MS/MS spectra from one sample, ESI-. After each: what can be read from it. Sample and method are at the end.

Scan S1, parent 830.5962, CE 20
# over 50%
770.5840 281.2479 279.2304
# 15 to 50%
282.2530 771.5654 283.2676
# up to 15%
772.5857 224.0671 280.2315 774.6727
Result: Ion C45H85NO10P-, likely [M+HCOO]- of C44H84NO8P; structure open. A better scan would help confirm this. (p = 0.93). Retention time: 4.6 min.
Peak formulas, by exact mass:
  281.2479 C18H33O2-

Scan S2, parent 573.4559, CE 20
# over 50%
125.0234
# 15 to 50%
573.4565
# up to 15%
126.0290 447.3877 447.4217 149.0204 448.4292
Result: Tentatively 2-heptacosyl-2,5,7-trihydroxy-3H-chromen-4-one, CCCCCCCCCCCCCCCCCCCCCCCCCCCC1(O)CC(=O)c2c(O)cc(O)cc2O1 or a related isomer (C36H62O5, [M-H]-). (p = 0.65). Retention time: 5.4 min.
Structure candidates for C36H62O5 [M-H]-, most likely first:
  2-heptacosyl-2,5,7-trihydroxy-3H-chromen-4-one, CCCCCCCCCCCCCCCCCCCCCCCCCCCC1(O)CC(=O)c2c(O)cc(O)cc2O1 (0.65)
  something else (0.35)
Peak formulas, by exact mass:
  573.4565 C36H61O5- precursor
  447.4217 C30H55O2-
  447.3877 C29H51O3-
  125.0234 C6H5O3-

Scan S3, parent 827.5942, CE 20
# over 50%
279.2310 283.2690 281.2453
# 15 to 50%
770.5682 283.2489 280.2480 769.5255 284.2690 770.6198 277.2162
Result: Tentative composition C45H84N2O9P-. Retention time: 4.8 min.

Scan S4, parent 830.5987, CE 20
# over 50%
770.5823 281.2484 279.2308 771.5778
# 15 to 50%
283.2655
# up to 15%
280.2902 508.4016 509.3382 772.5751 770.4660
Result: The ion is C45H85NO10P-. Retention time: 4.7 min.

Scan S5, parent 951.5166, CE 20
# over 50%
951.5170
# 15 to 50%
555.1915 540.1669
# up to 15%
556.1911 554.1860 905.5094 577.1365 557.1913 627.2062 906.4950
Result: Losses from the precursor: CH3NO to 906.4950, CH2O2 to 905.5094. Retention time: 4.5 min.

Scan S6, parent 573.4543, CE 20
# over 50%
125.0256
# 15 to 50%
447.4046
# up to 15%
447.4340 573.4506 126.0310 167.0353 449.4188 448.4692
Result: Likely 2-heptacosyl-2,5,7-trihydroxy-3H-chromen-4-one, CCCCCCCCCCCCCCCCCCCCCCCCCCCC1(O)CC(=O)c2c(O)cc(O)cc2O1 or a close isomer (C36H62O5, [M-H]-). (p = 0.71). Retention time: 5.4 min.
Structure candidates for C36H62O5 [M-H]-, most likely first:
  2-heptacosyl-2,5,7-trihydroxy-3H-chromen-4-one, CCCCCCCCCCCCCCCCCCCCCCCCCCCC1(O)CC(=O)c2c(O)cc(O)cc2O1 (0.71)
  something else (0.29)
Peak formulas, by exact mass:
  573.4506 C36H61O5- precursor
  447.4046 C26H55O5-
  167.0353 C8H7O4-
  125.0256 C6H5O3-

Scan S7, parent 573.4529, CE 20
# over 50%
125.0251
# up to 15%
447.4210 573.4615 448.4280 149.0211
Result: Tentatively 2-heptacosyl-2,5,7-trihydroxy-3H-chromen-4-one, CCCCCCCCCCCCCCCCCCCCCCCCCCCC1(O)CC(=O)c2c(O)cc(O)cc2O1 or a related isomer (C36H62O5, [M-H]-). (p = 0.66). Retention time: 5.5 min.
Structure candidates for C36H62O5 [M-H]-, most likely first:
  2-heptacosyl-2,5,7-trihydroxy-3H-chromen-4-one, CCCCCCCCCCCCCCCCCCCCCCCCCCCC1(O)CC(=O)c2c(O)cc(O)cc2O1 (0.66)
  something else (0.34)
Peak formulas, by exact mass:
  447.4210 C30H55O2-
  125.0251 C6H5O3-

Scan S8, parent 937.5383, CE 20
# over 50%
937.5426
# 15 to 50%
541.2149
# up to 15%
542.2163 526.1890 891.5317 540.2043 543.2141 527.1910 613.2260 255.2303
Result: Losses from the precursor: CH2O2 to 891.5317. Retention time: 5.3 min.

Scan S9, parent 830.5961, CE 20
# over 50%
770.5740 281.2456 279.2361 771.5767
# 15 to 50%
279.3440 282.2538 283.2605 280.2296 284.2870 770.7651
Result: The ion is C45H85NO10P-. A better scan would help confirm this. Some main peaks are unassigned, so the spectrum may be mixed. Retention time: 4.6 min.

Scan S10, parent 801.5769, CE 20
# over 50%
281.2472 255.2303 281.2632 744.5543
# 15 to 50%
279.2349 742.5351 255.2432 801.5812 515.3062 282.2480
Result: Tentative composition C43H82N2O9P-. (p = 0.54). Retention time: 4.7 min.
Peak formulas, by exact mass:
  801.5812 C43H82N2O9P- precursor
  744.5543 C41H79NO8P-
  742.5351 C41H77NO8P-
  281.2472 C18H33O2-
  279.2349 C18H31O2-
  255.2432 C15H31N2O-

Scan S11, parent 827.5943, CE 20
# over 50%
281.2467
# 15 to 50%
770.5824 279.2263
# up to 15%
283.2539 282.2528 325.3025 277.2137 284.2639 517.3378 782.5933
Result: Tentative composition C45H84N2O9P-. Retention time: 4.8 min.

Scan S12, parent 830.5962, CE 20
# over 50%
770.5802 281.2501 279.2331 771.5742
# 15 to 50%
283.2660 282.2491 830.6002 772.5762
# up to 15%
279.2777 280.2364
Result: The ion is C45H85NO10P-. (p = 1.00). Retention time: 4.6 min.
Peak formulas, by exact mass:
  830.6002 C45H85NO10P- precursor
  771.5742 C43H82NO8P-•
  283.2660 C18H35O2-
  281.2501 C18H33O2-
  279.2331 C18H31O2-

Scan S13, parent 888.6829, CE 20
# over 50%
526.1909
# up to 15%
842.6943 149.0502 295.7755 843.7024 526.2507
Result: Tentative composition C49H94NO12-. A better scan would help confirm this. Some main peaks are unassigned, so the spectrum may be mixed. Retention time: 5.3 min.

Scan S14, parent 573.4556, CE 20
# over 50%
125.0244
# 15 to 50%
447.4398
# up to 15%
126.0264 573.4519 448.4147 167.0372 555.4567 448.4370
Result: Likely 2-heptacosyl-2,5,7-trihydroxy-3H-chromen-4-one, CCCCCCCCCCCCCCCCCCCCCCCCCCCC1(O)CC(=O)c2c(O)cc(O)cc2O1 or a close isomer (C36H62O5, [M-H]-). (p = 0.70). Retention time: 5.4 min.
Structure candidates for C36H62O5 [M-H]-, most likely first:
  2-heptacosyl-2,5,7-trihydroxy-3H-chromen-4-one, CCCCCCCCCCCCCCCCCCCCCCCCCCCC1(O)CC(=O)c2c(O)cc(O)cc2O1 (0.70)
  something else (0.30)
Peak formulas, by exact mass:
  573.4519 C36H61O5- precursor
  125.0244 C6H5O3-

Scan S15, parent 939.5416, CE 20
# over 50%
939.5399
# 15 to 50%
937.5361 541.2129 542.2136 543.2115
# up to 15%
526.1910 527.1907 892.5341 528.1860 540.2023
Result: Not annotated. Retention time: 5.2 min.

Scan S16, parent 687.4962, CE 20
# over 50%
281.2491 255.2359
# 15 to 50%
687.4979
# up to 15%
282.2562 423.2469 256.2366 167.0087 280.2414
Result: Tentatively CCCCCCC=CCCCCCCCCCC(=O)OC(COC(=O)CCCCCCCCCCCCCCC)COP(=O)(O)OC or a related isomer (C38H73O8P, [M-H]-). (p = 0.58). Retention time: 4.3 min.
Structure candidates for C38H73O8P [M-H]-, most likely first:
  CCCCCCC=CCCCCCCCCCC(=O)OC(COC(=O)CCCCCCCCCCCCCCC)COP(=O)(O)OC (0.58)
  CCCCCCCCC=CCCCCCCCC(=O)OCC(COP(=O)(O)OC)OC(=O)CCCCCCCCCCCCCCC (in silico) (0.05)
  something else (0.37)
Peak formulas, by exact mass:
  687.4979 C38H72O8P- precursor
  281.2491 C18H33O2-

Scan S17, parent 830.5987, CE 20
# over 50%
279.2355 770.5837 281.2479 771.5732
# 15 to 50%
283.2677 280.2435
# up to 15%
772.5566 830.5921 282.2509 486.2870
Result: The ion is C45H85NO10P-. A better scan would help confirm this. Retention time: 4.7 min.

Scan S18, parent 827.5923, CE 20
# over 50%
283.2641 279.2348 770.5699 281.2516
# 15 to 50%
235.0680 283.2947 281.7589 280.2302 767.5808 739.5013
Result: Tentative composition C45H84N2O9P-. (p = 0.52). Retention time: 4.8 min.
Peak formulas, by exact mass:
  770.5699 C43H81NO8P-
  739.5013 C40H72N2O8P-
  283.2641 C18H35O2-
  280.2302 C17H30NO2-
  279.2348 C18H31O2-

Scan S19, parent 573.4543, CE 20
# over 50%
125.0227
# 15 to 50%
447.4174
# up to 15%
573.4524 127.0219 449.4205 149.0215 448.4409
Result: Tentative composition C36H61O5-. A better scan would help confirm this. Some main peaks are unassigned, so the spectrum may be mixed. Retention time: 5.4 min.

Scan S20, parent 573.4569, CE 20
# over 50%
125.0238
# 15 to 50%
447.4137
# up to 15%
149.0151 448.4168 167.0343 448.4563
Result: Tentatively 2-heptacosyl-2,5,7-trihydroxy-3H-chromen-4-one, CCCCCCCCCCCCCCCCCCCCCCCCCCCC1(O)CC(=O)c2c(O)cc(O)cc2O1 or a related isomer (C36H62O5, [M-H]-). (p = 0.64). Retention time: 5.4 min.
Structure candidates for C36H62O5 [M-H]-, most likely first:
  2-heptacosyl-2,5,7-trihydroxy-3H-chromen-4-one, CCCCCCCCCCCCCCCCCCCCCCCCCCCC1(O)CC(=O)c2c(O)cc(O)cc2O1 (0.64)
  something else (0.36)
Peak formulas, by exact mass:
  167.0343 C8H7O4-
  125.0238 C6H5O3-

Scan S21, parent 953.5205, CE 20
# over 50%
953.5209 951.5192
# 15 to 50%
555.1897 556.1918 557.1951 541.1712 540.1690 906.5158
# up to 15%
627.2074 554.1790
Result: No annotation. Retention time: 4.5 min.

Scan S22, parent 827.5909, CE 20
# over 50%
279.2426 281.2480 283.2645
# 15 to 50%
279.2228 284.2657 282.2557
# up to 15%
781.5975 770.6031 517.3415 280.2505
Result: Tentative composition C45H84N2O9P-. (p = 0.56). Retention time: 4.8 min.
Structure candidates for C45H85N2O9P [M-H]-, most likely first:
  CCCCCCCCC=CCCCCCCCC(=O)OCC(COP(=O)(O)OCCNC(=O)CCCN)OC(=O)CCCCCCCC=CCCCCCCCC (0.13)
  something else (0.87)
Peak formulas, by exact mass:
  283.2645 C18H35O2-
  281.2480 C18H33O2-
  279.2426 C17H31N2O-

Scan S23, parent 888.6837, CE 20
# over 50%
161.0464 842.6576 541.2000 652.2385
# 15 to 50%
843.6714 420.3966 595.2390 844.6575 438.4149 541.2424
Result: The ion is C49H94NO12-. A better scan would help confirm this. Some main peaks are unassigned, so the spectrum may be mixed. Retention time: 5.3 min.

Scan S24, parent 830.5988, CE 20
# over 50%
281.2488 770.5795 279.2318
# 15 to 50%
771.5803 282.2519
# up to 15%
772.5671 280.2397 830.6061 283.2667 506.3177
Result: Tentatively the lipid PC 36:2 (C44H84NO8P, [M+HCOO]-). (p = 0.68). Retention time: 4.6 min.
Peak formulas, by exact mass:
  772.5671 C43H81O9P-•
  281.2488 C18H33O2-
  279.2318 C18H31O2-

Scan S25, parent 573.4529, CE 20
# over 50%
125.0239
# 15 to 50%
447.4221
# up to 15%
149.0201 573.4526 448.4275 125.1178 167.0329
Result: Tentative composition C36H61O5-. (p = 0.84). Retention time: 5.5 min.
Peak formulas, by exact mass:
  573.4526 C36H61O5- precursor
  447.4221 C30H55O2-
  125.0239 C6H5O3-

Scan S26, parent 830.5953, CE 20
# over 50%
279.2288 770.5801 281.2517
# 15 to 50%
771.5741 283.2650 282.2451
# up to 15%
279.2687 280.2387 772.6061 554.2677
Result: The ion is C45H85NO10P-. Retention time: 4.6 min.

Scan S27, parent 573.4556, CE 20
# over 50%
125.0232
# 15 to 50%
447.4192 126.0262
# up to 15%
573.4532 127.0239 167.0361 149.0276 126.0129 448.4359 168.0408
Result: Tentative composition C36H61O5-. A better scan would help confirm this. Retention time: 5.4 min.

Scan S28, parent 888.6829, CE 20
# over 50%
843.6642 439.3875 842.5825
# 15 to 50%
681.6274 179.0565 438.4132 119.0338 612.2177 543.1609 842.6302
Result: Tentative composition C49H94NO12-. A better scan would help confirm this. Retention time: 5.3 min.

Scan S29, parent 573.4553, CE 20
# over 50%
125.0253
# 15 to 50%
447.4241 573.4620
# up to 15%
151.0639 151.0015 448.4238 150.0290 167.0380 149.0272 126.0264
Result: Tentatively 2-heptacosyl-2,5,7-trihydroxy-3H-chromen-4-one, CCCCCCCCCCCCCCCCCCCCCCCCCCCC1(O)CC(=O)c2c(O)cc(O)cc2O1 or a related isomer (C36H62O5, [M-H]-). (p = 0.65). Retention time: 5.5 min.
Structure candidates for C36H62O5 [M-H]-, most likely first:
  2-heptacosyl-2,5,7-trihydroxy-3H-chromen-4-one, CCCCCCCCCCCCCCCCCCCCCCCCCCCC1(O)CC(=O)c2c(O)cc(O)cc2O1 (0.65)
  something else (0.35)
Peak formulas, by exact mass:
  447.4241 C30H55O2-
  125.0253 C6H5O3-

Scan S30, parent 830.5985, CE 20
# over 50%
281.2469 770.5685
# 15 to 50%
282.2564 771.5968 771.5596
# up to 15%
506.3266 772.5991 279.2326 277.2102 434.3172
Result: Tentatively the lipid PC 36:2 (C44H84NO8P, [M+HCOO]-). (p = 0.64). Retention time: 4.5 min.
Peak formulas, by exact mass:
  771.5596 C43H80O9P-
  770.5685 C43H81NO8P-
  506.3266 C25H49NO7P-
  281.2469 C18H33O2-
  279.2326 C18H31O2-

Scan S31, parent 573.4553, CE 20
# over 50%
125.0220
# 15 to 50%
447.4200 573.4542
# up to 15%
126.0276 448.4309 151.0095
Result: Tentative composition C36H61O5-. Some main peaks are unassigned, so the spectrum may be mixed. Retention time: 5.4 min.

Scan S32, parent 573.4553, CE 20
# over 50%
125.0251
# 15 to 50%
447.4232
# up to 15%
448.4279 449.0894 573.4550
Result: Tentative composition C36H61O5-. (p = 0.84). Retention time: 5.5 min.
Peak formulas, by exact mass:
  573.4550 C36H61O5- precursor
  447.4232 C30H55O2-
  125.0251 C6H5O3-

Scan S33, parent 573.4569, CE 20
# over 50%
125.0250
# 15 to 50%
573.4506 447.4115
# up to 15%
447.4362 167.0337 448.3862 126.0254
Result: Likely 2-heptacosyl-2,5,7-trihydroxy-3H-chromen-4-one, CCCCCCCCCCCCCCCCCCCCCCCCCCCC1(O)CC(=O)c2c(O)cc(O)cc2O1 or a close isomer (C36H62O5, [M-H]-). (p = 0.71). Retention time: 5.4 min.
Structure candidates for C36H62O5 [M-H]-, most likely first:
  2-heptacosyl-2,5,7-trihydroxy-3H-chromen-4-one, CCCCCCCCCCCCCCCCCCCCCCCCCCCC1(O)CC(=O)c2c(O)cc(O)cc2O1 (0.71)
  something else (0.29)
Peak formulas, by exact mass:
  573.4506 C36H61O5- precursor
  125.0250 C6H5O3-

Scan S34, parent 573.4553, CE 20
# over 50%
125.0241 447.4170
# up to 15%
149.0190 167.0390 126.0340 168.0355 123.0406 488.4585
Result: Tentatively 2-heptacosyl-2,5,7-trihydroxy-3H-chromen-4-one, CCCCCCCCCCCCCCCCCCCCCCCCCCCC1(O)CC(=O)c2c(O)cc(O)cc2O1 or a related isomer (C36H62O5, [M-H]-). (p = 0.64). Retention time: 5.4 min.
Structure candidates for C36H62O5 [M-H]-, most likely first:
  2-heptacosyl-2,5,7-trihydroxy-3H-chromen-4-one, CCCCCCCCCCCCCCCCCCCCCCCCCCCC1(O)CC(=O)c2c(O)cc(O)cc2O1 (0.64)
  something else (0.36)
Peak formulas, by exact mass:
  125.0241 C6H5O3-

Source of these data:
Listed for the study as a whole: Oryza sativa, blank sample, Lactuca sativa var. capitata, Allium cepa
Acquired on: Waters Xevo G2 Q-Tof
Sample: organism: Cucurbita maxima; tissue: pericarp
Dataset: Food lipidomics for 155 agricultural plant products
